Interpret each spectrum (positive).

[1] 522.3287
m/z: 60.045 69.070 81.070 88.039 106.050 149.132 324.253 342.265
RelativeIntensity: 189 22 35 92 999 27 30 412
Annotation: C25H48NO10+; most likely C25H47NO10 as [M+H]+. No structure assigned. Class: Fatty Acyls. Estimated probability 0.83. Observed at 6.9 min.
Peak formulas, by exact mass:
  342.265: C19H36NO4+
  106.050: C3H8NO3+
  88.039: C3H6NO2+
  60.045: C2H6NO+

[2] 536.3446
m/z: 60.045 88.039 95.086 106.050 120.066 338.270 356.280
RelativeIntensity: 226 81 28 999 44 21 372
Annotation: Ranked ion formulas (unconfirmed): C26H50NO10+ (score 0.73, explains 78%). Losses from the precursor: C6H12O6 to 356.280. Observed at 7.2 min.

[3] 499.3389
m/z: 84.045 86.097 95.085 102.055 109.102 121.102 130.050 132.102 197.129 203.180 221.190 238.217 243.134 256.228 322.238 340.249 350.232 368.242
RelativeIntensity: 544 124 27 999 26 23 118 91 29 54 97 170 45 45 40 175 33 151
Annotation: C26H47N2O7+; most likely C26H46N2O7 as [M+H]+. No structure assigned. Class: Carboxylic acids and derivatives. Estimated probability 0.83. Observed at 7.5 min.
Peak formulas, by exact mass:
  368.242: C20H34NO5+
  340.249: C19H34NO4+
  256.228: C15H30NO2+
  243.134: C11H19N2O4+
  238.217: C15H28NO+
  221.190: C15H25O+
  203.180: C15H23+
  132.102: C6H14NO2+
  130.050: C5H8NO3+
  102.055: C4H8NO2+
  86.097: C5H12N+
  84.045: C4H6NO+

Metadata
Source given for the study: AH 48
Instrument: Q Exactive
Project: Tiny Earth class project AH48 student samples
Keywords: Tiny Earth, AH 48, student experiment
